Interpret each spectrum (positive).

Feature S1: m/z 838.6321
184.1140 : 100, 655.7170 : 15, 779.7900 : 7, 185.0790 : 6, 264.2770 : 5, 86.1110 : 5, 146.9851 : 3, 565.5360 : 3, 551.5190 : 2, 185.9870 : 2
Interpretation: Best ion formula, uncertain: C48H89NO8P+. Some main peaks are unassigned, so the spectrum may be mixed. RT = 40.4 min

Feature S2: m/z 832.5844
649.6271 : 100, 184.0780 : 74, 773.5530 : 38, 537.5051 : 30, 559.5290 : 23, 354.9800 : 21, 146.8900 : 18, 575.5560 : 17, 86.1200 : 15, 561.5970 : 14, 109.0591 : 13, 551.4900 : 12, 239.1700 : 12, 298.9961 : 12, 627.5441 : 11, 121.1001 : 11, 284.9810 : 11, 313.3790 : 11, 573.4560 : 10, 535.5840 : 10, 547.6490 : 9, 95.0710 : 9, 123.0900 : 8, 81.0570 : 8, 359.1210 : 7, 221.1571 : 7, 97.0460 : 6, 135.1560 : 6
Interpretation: Likely the lipid PC 40:7 (C48H82NO8P, [M+H]+). RT = 40.5 min

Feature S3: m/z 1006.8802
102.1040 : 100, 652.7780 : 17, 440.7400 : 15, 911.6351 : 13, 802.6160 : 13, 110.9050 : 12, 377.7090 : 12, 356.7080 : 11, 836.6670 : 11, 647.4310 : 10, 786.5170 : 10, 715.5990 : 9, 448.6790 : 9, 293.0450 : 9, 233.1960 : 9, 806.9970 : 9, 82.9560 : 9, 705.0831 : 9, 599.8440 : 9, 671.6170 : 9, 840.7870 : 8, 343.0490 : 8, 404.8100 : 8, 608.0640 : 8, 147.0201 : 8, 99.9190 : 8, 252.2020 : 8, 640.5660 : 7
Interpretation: Best ion formula, uncertain: C65H116NO6+. RT = 40.5 min

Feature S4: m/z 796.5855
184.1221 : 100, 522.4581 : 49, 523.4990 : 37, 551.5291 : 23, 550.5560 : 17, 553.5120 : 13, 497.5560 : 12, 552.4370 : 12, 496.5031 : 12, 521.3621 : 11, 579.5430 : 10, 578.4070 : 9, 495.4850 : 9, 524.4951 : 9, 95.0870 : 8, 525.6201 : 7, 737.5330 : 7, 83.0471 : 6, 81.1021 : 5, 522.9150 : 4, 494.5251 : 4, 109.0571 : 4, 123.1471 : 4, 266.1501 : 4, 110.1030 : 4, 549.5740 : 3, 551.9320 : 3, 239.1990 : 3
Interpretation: Best ion formula, uncertain: C45H83NO8P+. RT = 40.5 min

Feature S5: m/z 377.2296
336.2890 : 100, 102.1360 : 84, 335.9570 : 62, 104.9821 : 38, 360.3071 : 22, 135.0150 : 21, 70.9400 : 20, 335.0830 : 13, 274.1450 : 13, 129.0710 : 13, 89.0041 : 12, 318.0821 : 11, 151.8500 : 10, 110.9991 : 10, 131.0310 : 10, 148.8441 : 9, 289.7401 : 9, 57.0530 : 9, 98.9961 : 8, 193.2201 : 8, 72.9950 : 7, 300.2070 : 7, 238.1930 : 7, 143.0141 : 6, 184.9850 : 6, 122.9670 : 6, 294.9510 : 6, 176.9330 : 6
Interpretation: Best ion formula, uncertain: C20H34NaO5+. Some main peaks are unassigned, so the spectrum may be mixed. RT = 40.5 min

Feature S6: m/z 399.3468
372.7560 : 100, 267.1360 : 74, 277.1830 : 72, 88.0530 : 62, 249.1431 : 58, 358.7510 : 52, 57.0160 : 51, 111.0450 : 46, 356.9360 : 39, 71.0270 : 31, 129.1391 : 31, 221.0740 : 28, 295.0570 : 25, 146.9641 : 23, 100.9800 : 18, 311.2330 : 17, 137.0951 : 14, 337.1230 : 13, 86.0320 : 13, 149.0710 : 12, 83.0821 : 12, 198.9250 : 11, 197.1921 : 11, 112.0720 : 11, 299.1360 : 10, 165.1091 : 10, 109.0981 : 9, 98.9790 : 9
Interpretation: Best ion formula, uncertain: C24H47O4+. This scan alone may not settle the call. Some main peaks are unassigned, so the spectrum may be mixed. RT = 40.5 min

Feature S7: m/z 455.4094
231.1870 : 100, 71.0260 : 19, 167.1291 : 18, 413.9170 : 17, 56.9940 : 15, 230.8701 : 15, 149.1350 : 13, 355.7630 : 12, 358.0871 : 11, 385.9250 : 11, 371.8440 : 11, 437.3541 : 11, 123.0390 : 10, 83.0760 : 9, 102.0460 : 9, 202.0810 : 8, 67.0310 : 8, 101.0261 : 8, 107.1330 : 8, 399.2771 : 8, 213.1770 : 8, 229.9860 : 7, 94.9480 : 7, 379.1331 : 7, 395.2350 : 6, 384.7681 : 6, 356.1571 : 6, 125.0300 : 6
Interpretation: Best ion formula, uncertain: C28H55O4+. This scan alone may not settle the call. Some main peaks are unassigned, so the spectrum may be mixed. RT = 40.5 min

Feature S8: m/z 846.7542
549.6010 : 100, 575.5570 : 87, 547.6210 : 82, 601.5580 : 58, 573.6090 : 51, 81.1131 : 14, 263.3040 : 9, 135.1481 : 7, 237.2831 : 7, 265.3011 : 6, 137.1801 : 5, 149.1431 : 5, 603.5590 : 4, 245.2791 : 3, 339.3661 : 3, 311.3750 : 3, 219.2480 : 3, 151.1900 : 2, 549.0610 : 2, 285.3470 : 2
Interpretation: Best ion formula, uncertain: C53H100NO6+. This scan alone may not settle the call. RT = 40.5 min

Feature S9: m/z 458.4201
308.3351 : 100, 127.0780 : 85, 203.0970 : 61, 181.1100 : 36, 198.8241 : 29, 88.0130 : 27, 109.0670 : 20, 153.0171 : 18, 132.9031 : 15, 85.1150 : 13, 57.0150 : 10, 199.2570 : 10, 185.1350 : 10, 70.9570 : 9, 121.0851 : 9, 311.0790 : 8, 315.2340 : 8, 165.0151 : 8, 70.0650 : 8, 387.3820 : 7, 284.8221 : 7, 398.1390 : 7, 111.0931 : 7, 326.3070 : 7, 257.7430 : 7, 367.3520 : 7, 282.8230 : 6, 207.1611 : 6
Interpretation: Best ion formula, uncertain: C27H56NO4+. Some main peaks are unassigned, so the spectrum may be mixed. RT = 40.5 min

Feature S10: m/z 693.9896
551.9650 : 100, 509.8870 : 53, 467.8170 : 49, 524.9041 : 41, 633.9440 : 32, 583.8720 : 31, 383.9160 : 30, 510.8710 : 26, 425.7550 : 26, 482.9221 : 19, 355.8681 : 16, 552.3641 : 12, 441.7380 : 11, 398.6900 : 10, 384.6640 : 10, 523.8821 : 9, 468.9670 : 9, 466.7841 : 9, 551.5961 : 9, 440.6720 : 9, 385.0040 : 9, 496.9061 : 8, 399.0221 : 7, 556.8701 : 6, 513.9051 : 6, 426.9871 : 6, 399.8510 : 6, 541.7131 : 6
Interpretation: Reads as inorganic or metal-containing ion. RT = 40.5 min

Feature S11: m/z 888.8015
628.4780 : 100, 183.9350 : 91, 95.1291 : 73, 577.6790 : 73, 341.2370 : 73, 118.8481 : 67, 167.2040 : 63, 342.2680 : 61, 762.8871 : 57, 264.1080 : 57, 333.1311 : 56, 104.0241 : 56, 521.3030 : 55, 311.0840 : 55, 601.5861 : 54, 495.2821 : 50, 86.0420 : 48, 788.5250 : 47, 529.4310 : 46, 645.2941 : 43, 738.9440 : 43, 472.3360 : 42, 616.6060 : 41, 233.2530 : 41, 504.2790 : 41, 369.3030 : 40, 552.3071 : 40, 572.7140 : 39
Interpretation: Best ion formula, uncertain: C56H106NO6+. Some main peaks are unassigned, so the spectrum may be mixed. RT = 40.5 min

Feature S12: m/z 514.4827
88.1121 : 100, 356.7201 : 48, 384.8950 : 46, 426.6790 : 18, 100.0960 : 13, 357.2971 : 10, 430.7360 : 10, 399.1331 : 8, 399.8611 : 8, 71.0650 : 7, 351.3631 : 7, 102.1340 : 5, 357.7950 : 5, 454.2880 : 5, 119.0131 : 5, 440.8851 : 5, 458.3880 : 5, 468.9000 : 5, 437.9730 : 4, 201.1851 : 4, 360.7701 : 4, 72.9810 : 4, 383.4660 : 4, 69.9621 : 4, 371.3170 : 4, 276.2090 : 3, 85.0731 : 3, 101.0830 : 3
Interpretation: Best ion formula, uncertain: C31H64NO4+. RT = 40.5 min

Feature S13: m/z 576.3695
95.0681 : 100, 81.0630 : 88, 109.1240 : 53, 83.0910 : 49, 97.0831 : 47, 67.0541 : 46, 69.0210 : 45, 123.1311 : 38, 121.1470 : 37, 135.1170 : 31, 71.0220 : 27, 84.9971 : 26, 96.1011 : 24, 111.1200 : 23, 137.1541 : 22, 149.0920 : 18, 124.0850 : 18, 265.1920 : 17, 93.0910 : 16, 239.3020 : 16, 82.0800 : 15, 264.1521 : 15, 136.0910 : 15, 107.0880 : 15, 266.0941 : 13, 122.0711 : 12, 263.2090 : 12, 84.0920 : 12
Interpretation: Unassigned. RT = 40.5 min

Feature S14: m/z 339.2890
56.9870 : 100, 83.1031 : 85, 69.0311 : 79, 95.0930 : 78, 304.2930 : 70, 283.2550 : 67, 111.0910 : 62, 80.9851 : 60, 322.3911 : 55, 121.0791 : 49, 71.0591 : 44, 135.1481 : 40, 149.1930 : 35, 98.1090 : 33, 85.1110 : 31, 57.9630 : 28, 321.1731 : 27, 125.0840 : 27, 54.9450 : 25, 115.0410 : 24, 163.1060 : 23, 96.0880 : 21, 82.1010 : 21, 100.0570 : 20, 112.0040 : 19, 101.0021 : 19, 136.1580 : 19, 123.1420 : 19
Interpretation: Best ion formula, uncertain: C21H39O3+. Possibly formed in the source. Some main peaks are unassigned, so the spectrum may be mixed. RT = 40.5 min

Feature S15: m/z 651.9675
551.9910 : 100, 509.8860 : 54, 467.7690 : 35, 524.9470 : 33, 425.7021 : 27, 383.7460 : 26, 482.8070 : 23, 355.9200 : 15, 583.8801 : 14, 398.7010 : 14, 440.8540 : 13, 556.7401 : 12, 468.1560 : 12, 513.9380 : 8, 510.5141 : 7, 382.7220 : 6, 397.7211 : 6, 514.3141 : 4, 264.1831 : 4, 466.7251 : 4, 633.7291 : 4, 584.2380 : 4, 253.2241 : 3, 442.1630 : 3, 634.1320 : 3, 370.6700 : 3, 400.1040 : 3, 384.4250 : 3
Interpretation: Reads as inorganic or metal-containing ion. RT = 40.5 min

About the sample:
Sample origin: Homo sapiens
Mass spectrometer: Orbitrap Eclipse
Run details: method: MS/MS in quadrupole linear ion trap; material: plasma (NIST SRM 1950 reference material)
Dataset: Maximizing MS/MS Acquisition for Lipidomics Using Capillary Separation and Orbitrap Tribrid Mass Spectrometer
